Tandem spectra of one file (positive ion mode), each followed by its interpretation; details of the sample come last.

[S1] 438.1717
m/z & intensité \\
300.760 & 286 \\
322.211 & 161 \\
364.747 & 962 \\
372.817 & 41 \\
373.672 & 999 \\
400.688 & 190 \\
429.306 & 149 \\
Reads as multiply charged ion. Another ion of the same compound would help confirm this. Observed at 51.9 min. Collision energy 35.

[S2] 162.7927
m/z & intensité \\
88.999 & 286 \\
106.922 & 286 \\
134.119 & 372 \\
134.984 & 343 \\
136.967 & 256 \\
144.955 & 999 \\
Reads as inorganic or metal-containing ion. The spectrum may be mixed. Observed at 47.7 min. Collision energy 35.

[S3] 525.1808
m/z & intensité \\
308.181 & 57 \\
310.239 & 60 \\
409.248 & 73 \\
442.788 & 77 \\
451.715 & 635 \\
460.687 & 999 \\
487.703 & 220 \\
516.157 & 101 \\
Reads as multiply charged ion. Another ion of the same compound would help confirm this. Observed at 48.9 min. Collision energy 35.

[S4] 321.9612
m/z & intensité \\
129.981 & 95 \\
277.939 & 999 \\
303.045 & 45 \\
Reads as inorganic or metal-containing ion. Observed at 16.5 min. Collision energy 35.

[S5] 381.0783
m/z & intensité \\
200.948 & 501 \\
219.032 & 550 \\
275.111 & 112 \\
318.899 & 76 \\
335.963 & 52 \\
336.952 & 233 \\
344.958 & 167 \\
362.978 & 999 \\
Reads as inorganic or metal-containing ion. Observed at 17.1 min. Collision energy 35.

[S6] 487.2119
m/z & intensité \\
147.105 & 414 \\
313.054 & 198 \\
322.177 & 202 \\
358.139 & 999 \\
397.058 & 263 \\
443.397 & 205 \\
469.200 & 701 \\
Formula: undetermined. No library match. Observed at 17.7 min. Collision energy 35.

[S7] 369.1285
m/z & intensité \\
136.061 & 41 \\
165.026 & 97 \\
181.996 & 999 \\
Formula: undetermined. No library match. Observed at 24.1 min. Collision energy 35.

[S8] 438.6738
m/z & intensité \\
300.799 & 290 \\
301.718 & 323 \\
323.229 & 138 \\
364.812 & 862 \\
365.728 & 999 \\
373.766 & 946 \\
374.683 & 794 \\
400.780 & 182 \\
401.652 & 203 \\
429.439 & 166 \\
Reads as inorganic or metal-containing ion. The spectrum may be mixed. Observed at 52.0 min. Collision energy 35.

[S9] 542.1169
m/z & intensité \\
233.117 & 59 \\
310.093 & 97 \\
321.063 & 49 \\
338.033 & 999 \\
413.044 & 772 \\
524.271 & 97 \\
Formula candidates: C26H21N3NaO9+ (score 0.37, explains 87%). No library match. Observed at 24.1 min. Collision energy 35.

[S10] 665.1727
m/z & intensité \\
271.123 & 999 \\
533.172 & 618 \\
Formula candidates: C41H30FN2O2S2+ (score 0.22, explains 87%). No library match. Observed at 52.1 min. Collision energy 35.

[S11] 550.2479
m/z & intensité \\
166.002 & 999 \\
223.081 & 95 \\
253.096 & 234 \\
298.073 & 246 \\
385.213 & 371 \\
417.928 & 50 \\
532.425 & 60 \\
Formula: undetermined. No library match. Observed at 28.9 min. Collision energy 35.

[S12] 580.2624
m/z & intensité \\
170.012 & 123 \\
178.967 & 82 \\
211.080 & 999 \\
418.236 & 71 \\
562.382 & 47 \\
Formula candidates: C29H39N3NaO8+ (score 0.35, explains 84%). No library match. Observed at 41.0 min. Collision energy 35.

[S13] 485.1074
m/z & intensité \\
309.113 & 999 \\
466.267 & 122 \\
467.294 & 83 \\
Formula candidates: C24H21O11+ (score 0.66, explains 49%). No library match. Observed at 34.1 min. Collision energy 35.

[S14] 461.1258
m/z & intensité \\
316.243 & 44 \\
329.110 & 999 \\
Formula candidates: C25H22N2O5P+ (score 0.41, explains 55%). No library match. Observed at 36.9 min. Collision energy 35.

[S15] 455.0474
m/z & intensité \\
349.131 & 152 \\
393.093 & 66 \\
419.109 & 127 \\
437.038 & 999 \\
Losses from the precursor: H2O to 437.038. Formula candidates: C19H11N4O10+ (score 0.12, explains 42%). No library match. Observed at 14.7 min. Collision energy 35.

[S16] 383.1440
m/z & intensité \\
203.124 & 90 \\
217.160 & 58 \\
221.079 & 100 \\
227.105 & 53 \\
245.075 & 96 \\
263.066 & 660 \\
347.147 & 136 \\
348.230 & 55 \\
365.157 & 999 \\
Ion formula probably C17H23N2O8+. This spectrum alone may not be enough to confirm it. Much of the strong signal is not assigned to this ion. Observed at 25.5 min. Collision energy 35.

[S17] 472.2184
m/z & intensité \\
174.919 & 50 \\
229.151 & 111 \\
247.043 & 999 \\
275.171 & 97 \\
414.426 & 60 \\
Formula candidates: C23H38NO5S2+ (score 0.10, explains 64%). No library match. Observed at 36.9 min. Collision energy 35.

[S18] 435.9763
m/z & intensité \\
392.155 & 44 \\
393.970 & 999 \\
Reads as inorganic or metal-containing ion. The spectrum may be mixed. Observed at 15.7 min. Collision energy 35.

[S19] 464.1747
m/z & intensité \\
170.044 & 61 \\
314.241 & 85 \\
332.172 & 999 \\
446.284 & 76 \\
Formula: undetermined. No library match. Observed at 23.5 min. Collision energy 35.

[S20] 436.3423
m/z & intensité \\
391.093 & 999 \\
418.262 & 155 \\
Ion formula probably C26H46NO4+. Much of the strong signal is not assigned to this ion. Observed at 32.7 min. Collision energy 35.

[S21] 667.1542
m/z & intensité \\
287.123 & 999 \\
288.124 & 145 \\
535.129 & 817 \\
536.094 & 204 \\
Formula: undetermined. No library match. Observed at 46.2 min. Collision energy 35.

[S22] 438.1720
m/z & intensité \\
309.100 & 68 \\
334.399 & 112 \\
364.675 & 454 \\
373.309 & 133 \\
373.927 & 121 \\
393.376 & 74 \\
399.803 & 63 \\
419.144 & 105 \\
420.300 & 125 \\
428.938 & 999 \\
Reads as multiply charged ion. Another ion of the same compound would help confirm this. Observed at 50.7 min. Collision energy 35.

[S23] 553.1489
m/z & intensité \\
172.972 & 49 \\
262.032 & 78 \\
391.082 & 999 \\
Formula candidates: C24H29N2O11S+ (score 0.52, explains 77%); C32H25O9+ (score 0.46, explains 70%). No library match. Observed at 27.1 min. Collision energy 35.

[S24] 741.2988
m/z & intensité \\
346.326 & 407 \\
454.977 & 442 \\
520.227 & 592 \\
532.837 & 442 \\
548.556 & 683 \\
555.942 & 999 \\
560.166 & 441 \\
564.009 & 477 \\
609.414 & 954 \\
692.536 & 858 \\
Ion formula probably C37H49N4O8S2+. Much of the strong signal is not assigned to this ion. Observed at 23.8 min. Collision energy 35.

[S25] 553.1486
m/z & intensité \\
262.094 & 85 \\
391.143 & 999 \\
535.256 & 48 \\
Formula candidates: C24H29N2O11S+ (score 0.32, explains 61%); C32H30BrN2O2+ (score 0.12, explains 61%). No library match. Observed at 26.4 min. Collision energy 35.

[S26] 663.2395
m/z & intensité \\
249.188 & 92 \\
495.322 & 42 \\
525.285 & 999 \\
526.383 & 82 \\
Formula candidates: C32H43N2O9S2+ (score 0.10, explains 76%). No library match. Observed at 32.2 min. Collision energy 35.

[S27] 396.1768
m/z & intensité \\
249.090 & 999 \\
Formula candidates: C18H26N3O7+ (score 0.29, explains 81%). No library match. Observed at 34.5 min. Collision energy 35.

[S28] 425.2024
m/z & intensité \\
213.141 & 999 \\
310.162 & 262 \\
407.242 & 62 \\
Formula candidates: C22H34ClN2O2S+ (score 0.10, explains 72%). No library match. Observed at 26.6 min. Collision energy 35.

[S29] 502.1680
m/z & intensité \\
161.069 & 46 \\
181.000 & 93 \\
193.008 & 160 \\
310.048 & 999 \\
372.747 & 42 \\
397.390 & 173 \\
Formula: undetermined. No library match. Observed at 39.6 min. Collision energy 35.

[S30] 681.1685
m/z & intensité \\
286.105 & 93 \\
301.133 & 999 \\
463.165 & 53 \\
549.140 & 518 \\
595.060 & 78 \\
Formula candidates: C34H30N2NaO12+ (score 0.41, explains 94%). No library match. Observed at 48.1 min. Collision energy 35.

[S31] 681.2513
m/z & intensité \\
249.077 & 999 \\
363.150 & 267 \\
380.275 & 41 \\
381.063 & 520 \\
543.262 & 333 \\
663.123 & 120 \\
Formula candidates: C32H45N2O10S2+ (score 0.31, explains 73%). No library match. Observed at 38.4 min. Collision energy 35.

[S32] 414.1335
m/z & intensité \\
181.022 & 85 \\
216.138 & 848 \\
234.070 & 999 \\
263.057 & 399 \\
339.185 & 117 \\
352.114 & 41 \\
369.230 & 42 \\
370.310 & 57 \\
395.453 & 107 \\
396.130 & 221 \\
Losses from the precursor: C6H12O6 to 234.070. Formula candidates: C17H24N3O7S+ (score 0.10, explains 52%). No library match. Observed at 20.3 min. Collision energy 35.

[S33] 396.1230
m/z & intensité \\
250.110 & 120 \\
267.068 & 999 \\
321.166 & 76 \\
Formula candidates: C17H22N3O6S+ (score 0.27, explains 82%). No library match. Observed at 29.3 min. Collision energy 35.

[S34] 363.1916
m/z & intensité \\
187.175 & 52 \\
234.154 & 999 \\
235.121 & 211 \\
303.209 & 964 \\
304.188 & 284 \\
Formula candidates: C17H32O6P+ (score 0.10, explains 73%). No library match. Observed at 36.8 min. Collision energy 35.

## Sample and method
Listed for the study as a whole: Petroselinum crispum, blank sample
Mass spectrometer: LTQ-FT (Thermo Fisher Scientific)
Sample: cultivar: Paramount; treatment: cultivation shelf grown, 34S labeled; organism: Petroselinum crispum; tissue: root
Title: LC-MS analysis of parsley
Accession: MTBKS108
